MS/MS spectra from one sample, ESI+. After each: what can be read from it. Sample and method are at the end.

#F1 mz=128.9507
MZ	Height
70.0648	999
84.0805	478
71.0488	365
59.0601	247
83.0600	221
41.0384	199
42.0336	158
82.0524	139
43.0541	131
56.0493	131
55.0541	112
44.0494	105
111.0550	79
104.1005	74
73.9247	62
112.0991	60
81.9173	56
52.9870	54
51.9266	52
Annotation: Formula: undetermined. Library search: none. tR 9.1 min. Energy setting: 35.

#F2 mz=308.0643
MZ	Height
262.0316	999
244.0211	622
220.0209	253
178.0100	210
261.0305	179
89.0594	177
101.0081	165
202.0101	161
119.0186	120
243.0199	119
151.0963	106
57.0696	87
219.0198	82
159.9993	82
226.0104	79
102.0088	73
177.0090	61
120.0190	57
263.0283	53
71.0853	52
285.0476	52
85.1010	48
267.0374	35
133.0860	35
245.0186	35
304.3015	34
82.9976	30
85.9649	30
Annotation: Fragments with one fitting formula: 151.0963 C6H15O4+, 89.0594 C4H9O2+, 71.0853 C5H11+, 57.0696 C4H9+. Formula: undetermined. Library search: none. The spectrum may be mixed. tR 9.8 min. Energy setting: 35.

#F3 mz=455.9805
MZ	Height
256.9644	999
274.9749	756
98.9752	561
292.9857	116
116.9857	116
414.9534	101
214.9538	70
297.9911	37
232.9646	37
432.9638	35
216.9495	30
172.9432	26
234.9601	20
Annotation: Reads as inorganic or metal-containing ion. Confidence 0.80. tR 10.2 min. Energy setting: 35.

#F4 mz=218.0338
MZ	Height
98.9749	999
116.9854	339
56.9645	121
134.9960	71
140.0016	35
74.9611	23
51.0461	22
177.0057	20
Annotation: Reads as inorganic or metal-containing ion. Confidence 0.80. tR 10.2 min. Energy setting: 35.

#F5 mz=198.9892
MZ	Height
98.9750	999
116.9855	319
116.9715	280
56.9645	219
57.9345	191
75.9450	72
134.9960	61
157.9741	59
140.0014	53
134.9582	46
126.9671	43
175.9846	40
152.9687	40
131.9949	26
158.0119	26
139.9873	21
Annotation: Reads as inorganic or metal-containing ion. Confidence 0.80. The spectrum may be mixed. tR 10.4 min. Energy setting: 35.

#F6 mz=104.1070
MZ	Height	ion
104.1067	999	C5H14NO+ precursor
60.0805	788	C3H10N+ (loss of C2H4O)
58.0649	653	C3H8N+ (loss of C2H6O)
45.0333	525	C2H5O+ (loss of C3H9N)
44.0493	360	C2H6N+ (loss of C3H8O)
61.9838	80
79.8945	77
102.1167	77
59.0886	69
Annotation: [M]+ of C5H14NO; best candidate, uncertain: Choline, C[N+](C)(C)CCO. Class: Organonitrogen compounds. Confidence 0.64. tR 12.4 min. Energy setting: 35.
Chance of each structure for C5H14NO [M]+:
  64% Choline, C[N+](C)(C)CCO
  36% something else

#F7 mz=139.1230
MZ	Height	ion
139.1225	999	C8H15N2+ precursor
83.0600	383	C4H7N2+ (loss of C4H8)
123.0913	241	C7H11N2+ (loss of CH4)
124.0994	189
57.0697	184	C4H9+ (loss of C4H6N2)
43.0177	137
56.9646	123
55.0541	106	C4H7+ (loss of C4H8N2)
127.0719	93
42.0337	93	C2H4N+ (loss of C6H11N)
61.9446	85
61.9271	84
55.0177	78
43.9026	73
92.0464	73
52.9967	73
48.9849	71
Annotation: Ion formula C8H15N2+; adduct and structure open. This scan alone may not settle the call. Confidence 0.97. tR 12.9 min. Energy setting: 35.
Chance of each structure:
  4% 5-tert-butyl-2-methyl-1H-imidazole, Cc1ncc(C(C)(C)C)[nH]1 as [M+H]+
  4% C4mim, CCCCn1cc[n+](C)c1 as [M]+
  3% 2-tert-butyl-1,4-dihydropyrazine, CC(C)(C)C1=CNC=CN1 as [M+H]+
  89% something else

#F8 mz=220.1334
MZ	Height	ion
149.0957	999	C10H13O+ (loss of C3H5NO)
72.0441	973	C3H6NO+
121.0643	506	C8H9O+ (loss of C5H9NO)
130.0647	325	C9H8N+ (loss of C4H10O2)
220.1328	300	C13H18NO2+ precursor
44.0494	267	C2H6N+
203.0805	264
157.0754	255
151.9264	244
145.0752	211
177.9424	181
115.0147	162
44.0082	150
67.9617	143
Annotation: Ion formula probably C13H18NO2+. This spectrum alone may not be enough to confirm it. Confidence 0.82. tR 13.3 min. Energy setting: 35.

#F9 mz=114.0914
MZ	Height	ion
44.0493	999	C2H6N+ (loss of C4H6O)
114.0909	752	C6H12NO+ precursor
44.0129	210	CH2NO+ (loss of C5H10)
79.0540	144	C6H7+ (loss of H2O + NH3)
41.0385	113	C3H5+ (loss of C3H7NO)
69.0696	101	C5H9+ (loss of CH3NO)
55.0541	96	C4H7+ (loss of C2H5NO)
96.0804	56	C6H10N+ (loss of H2O)
72.9442	46
43.9328	45
60.9083	42
Annotation: Likely Caprolactam, OC1=NCCCCC1 or a close isomer (C6H11NO, [M+H]+). Class: Lactams. Confidence 0.76. The spectrum may be mixed. tR 13.4 min. Energy setting: 35.
Chance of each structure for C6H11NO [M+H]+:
  40% Caprolactam, OC1=NCCCCC1
  9% Cyclohexanone oxime, ON=C1CCCCC1
  51% something else

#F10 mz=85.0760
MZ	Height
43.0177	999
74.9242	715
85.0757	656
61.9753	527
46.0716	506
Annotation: Ion formula probably C4H9N2+. Much of the strong signal is not assigned to this ion. tR 13.5 min. Energy setting: 35.

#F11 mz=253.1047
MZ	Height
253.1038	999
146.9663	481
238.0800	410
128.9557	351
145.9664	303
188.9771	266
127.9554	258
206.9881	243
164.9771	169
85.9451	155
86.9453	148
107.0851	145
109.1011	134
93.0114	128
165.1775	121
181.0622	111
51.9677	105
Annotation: Fragments with one fitting formula: 109.1011 C8H13+, 107.0851 C8H11+. Formula: undetermined. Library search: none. tR 13.9 min. Energy setting: 35.

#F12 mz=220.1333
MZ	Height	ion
149.0957	999	C10H13O+ (loss of C3H5NO)
72.0441	633	C3H6NO+
121.0643	590	C8H9O+ (loss of C5H9NO)
220.1331	360	C13H18NO2+ precursor
61.9473	116
44.0494	114	C2H6N+
50.9911	111
97.8857	107
87.9233	107
125.0633	97
103.9007	90
Annotation: Ion formula probably C13H18NO2+. Confidence 0.70. tR 14.7 min. Energy setting: 35.

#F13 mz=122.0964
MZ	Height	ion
122.0960	999	C8H12N+ precursor
79.0539	202	C6H7+ (loss of C2H5N)
53.0384	75	C4H5+ (loss of C4H7N)
81.0696	59	C6H9+ (loss of C2H3N)
107.0726	53	C7H9N+•
106.0649	42	C7H8N+ (loss of CH4)
41.0384	26	C3H5+ (loss of C5H7N)
81.0445	24
95.0488	21
65.0384	21	C5H5+ (loss of C3H7N)
77.0382	16	C6H5+ (loss of C2H7N)
69.9499	13
46.9614	12
Annotation: [M+H]+ of C8H11N; best candidate, uncertain: 2,4,6-Trimethylpyridine, Cc1cc(C)nc(C)c1. Class: Pyridines and derivatives. Confidence 0.50. tR 15.0 min. Energy setting: 35.
Chance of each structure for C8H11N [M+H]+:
  50% 2,4,6-Trimethylpyridine, Cc1cc(C)nc(C)c1
  6% 2,3,6-trimethylpyridine, Cc1ccc(C)c(C)n1
  44% something else

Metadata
Organism: Homo sapiens
MS platform: Thermo Orbitrap Fusion Lumos Tribrid
Sample: time: day 28 after CAR T infusion; material: bone marrow serum; method: HILIC positive; clinical group: leukemia, short-term responder to CD19 CAR T therapy; treatment: CD19 CAR T cell therapy; outcome: Short term responders
Study: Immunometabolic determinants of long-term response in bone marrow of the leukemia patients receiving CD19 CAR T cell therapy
